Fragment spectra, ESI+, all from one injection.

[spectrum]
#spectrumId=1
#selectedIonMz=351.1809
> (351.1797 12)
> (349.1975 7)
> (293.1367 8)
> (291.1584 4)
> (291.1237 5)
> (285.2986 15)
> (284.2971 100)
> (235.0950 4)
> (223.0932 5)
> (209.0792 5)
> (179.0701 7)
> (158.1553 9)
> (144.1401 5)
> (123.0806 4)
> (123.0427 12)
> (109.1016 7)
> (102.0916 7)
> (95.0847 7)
Ion formula probably C19H27O6+. The call may need more than this one scan. Some main peaks are unassigned, so the spectrum may be mixed. tR 9.5 min.

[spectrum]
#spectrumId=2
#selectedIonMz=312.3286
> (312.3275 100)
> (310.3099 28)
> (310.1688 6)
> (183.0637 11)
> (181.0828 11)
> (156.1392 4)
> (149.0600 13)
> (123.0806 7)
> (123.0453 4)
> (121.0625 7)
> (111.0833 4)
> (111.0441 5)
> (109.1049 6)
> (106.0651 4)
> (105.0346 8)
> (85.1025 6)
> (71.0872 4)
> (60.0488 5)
Low-mass fragments fit 156.1392 C9H18NO+, 106.0651 C7H8N+. tR 9.5 min.

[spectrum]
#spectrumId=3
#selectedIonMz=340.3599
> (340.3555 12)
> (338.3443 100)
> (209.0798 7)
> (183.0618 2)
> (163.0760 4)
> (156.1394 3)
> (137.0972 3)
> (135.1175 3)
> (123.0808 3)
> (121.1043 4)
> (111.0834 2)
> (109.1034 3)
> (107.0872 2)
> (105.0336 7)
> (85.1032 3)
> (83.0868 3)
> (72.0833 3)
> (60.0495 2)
Ion formula probably C22H46NO+. The call may need more than this one scan. tR 9.5 min.

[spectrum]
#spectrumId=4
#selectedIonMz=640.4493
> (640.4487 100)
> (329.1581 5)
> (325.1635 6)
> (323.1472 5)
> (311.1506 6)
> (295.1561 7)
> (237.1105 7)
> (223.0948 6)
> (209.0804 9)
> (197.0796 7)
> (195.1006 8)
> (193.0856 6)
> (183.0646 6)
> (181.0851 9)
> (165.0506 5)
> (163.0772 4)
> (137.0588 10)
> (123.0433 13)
No confident match or formula. tR 9.8 min.

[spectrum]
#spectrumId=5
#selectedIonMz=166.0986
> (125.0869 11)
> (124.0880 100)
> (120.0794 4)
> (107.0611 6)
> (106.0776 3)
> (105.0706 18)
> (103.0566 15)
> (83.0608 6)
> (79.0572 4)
Likely formula C8H11N3O ([M+H]+, ion C8H12N3O+). tR 9.8 min.

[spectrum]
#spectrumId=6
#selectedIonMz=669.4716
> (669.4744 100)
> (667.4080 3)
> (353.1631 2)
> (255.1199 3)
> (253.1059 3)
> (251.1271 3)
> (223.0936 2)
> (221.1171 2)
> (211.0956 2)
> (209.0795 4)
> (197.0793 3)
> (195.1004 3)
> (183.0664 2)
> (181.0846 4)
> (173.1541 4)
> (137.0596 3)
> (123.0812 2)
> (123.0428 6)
Low-mass fragments fit 173.1541 C10H21O2+, 123.0812 C8H11O+. tR 9.9 min.

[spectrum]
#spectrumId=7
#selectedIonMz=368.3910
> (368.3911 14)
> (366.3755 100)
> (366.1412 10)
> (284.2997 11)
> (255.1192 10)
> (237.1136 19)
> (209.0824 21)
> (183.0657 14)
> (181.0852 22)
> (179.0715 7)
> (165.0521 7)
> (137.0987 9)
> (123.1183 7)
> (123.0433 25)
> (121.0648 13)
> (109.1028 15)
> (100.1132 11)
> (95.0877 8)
Formula candidates: C24H50NO+ 0.18. Low-mass fragments fit 100.1132 C6H14N+. tR 10.0 min.

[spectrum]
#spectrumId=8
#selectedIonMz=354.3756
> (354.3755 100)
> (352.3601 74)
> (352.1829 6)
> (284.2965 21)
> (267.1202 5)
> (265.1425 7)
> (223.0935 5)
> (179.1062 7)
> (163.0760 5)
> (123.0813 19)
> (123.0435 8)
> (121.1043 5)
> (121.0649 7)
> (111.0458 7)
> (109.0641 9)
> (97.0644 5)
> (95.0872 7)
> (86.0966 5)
The ion is C23H48NO+. This scan alone may not settle the call. tR 10.0 min.

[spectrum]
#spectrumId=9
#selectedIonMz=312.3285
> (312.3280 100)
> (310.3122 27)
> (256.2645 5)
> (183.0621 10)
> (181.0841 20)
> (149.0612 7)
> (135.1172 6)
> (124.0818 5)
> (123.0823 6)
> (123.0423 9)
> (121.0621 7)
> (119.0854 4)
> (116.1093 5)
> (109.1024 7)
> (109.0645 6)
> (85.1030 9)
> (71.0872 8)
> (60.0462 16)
Ion formula probably C20H42NO+. This scan alone may not settle the call. tR 10.0 min.

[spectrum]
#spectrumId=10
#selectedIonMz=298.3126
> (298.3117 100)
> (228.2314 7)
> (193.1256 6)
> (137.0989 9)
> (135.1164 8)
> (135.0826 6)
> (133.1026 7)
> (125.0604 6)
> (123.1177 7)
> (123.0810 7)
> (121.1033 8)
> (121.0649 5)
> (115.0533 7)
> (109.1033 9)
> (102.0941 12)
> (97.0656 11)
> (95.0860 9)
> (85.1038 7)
Ion formula probably C19H40NO+. This scan alone may not settle the call. tR 10.0 min.

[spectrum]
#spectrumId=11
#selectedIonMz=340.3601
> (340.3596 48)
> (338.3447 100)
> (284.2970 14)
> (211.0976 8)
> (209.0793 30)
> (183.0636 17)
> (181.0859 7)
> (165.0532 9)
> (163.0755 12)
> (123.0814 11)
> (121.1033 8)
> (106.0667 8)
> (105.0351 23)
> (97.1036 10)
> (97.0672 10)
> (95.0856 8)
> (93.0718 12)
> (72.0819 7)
Mass differences fit C4H8 to 284.2970. Low-mass fragments fit 123.0814 C8H11O+, 95.0856 C7H11+. tR 10.1 min.

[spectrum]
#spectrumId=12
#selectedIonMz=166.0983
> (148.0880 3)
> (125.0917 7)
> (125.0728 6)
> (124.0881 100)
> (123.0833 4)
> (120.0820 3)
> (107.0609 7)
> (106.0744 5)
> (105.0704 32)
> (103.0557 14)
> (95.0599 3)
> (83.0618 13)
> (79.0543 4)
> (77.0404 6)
Ion formula probably C8H12N3O+. tR 10.3 min.

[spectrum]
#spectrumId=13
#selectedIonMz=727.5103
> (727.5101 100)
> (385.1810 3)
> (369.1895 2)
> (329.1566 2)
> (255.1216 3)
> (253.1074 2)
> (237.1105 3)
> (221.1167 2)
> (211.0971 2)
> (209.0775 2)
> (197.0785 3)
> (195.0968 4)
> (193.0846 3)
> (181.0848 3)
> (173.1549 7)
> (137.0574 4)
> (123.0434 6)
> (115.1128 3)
Low-mass fragments fit 115.1128 C7H15O+. tR 10.3 min.

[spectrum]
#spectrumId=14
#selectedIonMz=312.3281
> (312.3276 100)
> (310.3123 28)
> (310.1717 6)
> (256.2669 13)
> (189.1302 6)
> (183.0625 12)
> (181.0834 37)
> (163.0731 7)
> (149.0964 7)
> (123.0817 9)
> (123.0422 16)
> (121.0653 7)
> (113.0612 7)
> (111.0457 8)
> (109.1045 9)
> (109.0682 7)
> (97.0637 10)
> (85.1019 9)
Ion formula probably C20H42NO+. This scan alone may not settle the call. tR 10.6 min.

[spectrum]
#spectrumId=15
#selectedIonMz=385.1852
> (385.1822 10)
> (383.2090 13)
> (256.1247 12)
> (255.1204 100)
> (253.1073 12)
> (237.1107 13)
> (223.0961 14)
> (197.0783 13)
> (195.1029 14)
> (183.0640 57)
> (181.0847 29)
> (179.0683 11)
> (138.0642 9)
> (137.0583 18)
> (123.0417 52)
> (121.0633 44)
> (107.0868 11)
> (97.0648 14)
Ion formula probably C17H30NaO8+. tR 10.6 min.
Assigned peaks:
97.0648 = C6H9O+
121.0633 = C6H10NaO+
137.0583 = C6H10NaO2+
179.0683 = C8H12NaO3+
181.0847 = C10H13O3+
197.0783 = C8H14NaO4+
237.1107 = C11H18NaO4+
255.1204 = C11H20NaO5+
385.1822 = C17H30NaO8+ (precursor)

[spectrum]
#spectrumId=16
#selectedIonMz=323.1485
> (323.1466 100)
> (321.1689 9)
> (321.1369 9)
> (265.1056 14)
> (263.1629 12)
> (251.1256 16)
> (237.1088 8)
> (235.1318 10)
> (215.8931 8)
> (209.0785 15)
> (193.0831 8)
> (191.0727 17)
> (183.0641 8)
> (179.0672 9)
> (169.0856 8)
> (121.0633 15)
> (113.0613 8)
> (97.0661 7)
Ion formula probably C15H24NaO6+. The call may need more than this one scan. tR 10.7 min.
Assigned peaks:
121.0633 = C6H10NaO+
169.0856 = C9H13O3+
179.0672 = C8H12NaO3+
183.0641 = C9H11O4+
193.0831 = C9H14NaO3+
209.0785 = C9H14NaO4+
237.1088 = C11H18NaO4+ (loss of C4H6O2)
251.1256 = C12H20NaO4+ (loss of C3H4O2)
323.1466 = C15H24NaO6+ (precursor)

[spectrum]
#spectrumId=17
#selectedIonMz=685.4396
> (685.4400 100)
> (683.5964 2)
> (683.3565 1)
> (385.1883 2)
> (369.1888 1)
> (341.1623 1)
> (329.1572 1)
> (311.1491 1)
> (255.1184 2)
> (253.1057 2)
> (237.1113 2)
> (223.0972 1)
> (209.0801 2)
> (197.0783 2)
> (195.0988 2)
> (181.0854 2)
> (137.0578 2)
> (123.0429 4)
Ion formula probably C42H63NaO4P+. Another ion of the same compound would help confirm this. tR 11.1 min.

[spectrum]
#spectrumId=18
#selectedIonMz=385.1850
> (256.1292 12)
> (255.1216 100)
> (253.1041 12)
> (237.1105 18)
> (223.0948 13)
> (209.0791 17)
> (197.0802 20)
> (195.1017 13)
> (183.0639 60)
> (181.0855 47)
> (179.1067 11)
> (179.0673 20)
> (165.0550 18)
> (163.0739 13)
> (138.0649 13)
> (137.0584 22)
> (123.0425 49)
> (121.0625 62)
Ion formula probably C17H30NaO8+. tR 11.2 min.
Assigned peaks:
121.0625 = C6H10NaO+
163.0739 = C8H12NaO2+
165.0550 = C9H9O3+
179.0673 = C8H12NaO3+
179.1067 = C11H15O2+
181.0855 = C10H13O3+
195.1017 = C11H15O3+
197.0802 = C10H13O4+
209.0791 = C9H14NaO4+
223.0948 = C10H16NaO4+
237.1105 = C11H18NaO4+
253.1041 = C11H18NaO5+

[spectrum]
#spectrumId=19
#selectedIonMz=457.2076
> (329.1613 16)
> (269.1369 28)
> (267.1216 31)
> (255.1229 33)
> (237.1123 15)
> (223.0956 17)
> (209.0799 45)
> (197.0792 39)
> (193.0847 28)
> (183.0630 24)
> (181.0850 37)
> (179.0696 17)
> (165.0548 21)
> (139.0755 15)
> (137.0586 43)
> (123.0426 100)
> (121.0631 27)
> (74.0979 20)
Formula candidates: C23H29N4O6+ 0.10. tR 11.2 min.

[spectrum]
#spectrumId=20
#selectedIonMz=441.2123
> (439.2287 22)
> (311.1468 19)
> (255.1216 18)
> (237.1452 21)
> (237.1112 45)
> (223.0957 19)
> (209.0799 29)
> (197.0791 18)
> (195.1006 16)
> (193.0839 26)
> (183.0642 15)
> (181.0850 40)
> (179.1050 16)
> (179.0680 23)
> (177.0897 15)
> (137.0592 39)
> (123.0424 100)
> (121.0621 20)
Formula candidates: C23H29N4O5+ 0.11. tR 11.4 min.

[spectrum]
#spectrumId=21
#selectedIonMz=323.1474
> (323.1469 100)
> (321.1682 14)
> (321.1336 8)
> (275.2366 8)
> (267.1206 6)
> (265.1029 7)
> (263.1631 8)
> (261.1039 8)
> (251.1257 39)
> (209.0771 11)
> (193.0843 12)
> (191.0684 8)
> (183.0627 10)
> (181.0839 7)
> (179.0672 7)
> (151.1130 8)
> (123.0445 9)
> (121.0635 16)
Ion formula probably C17H23O6+. This scan alone may not settle the call. tR 11.8 min.

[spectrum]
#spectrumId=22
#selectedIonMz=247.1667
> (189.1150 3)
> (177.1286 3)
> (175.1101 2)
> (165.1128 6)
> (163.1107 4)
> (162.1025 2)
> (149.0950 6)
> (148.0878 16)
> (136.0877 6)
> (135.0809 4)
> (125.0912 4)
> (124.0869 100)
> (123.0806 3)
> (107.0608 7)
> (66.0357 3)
Ion formula probably C12H19N6+. tR 12.2 min.
Assigned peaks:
107.0608 = C6H7N2+
124.0869 = C6H10N3+
136.0877 = C7H10N3+
148.0878 = C8H10N3+ (loss of C4H9N3)
165.1128 = C8H13N4+ (loss of C4H6N2)

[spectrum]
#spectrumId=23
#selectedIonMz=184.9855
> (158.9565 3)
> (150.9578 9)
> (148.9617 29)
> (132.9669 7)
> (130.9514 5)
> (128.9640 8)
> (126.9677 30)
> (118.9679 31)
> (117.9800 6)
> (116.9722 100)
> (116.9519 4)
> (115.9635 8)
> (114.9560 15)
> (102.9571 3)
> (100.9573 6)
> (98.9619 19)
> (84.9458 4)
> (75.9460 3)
Reads as inorganic or metal-containing ion. tR 12.2 min.

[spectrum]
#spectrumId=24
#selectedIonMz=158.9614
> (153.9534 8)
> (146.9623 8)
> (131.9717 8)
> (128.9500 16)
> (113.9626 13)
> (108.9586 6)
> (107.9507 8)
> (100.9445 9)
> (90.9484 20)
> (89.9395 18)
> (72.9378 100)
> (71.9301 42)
Reads as inorganic or metal-containing ion. tR 12.4 min.

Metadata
Source: Homo sapiens
Instrument: maXis
Material: infant stool
Method: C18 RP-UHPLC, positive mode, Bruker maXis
Clinical group: preterm infant
Title: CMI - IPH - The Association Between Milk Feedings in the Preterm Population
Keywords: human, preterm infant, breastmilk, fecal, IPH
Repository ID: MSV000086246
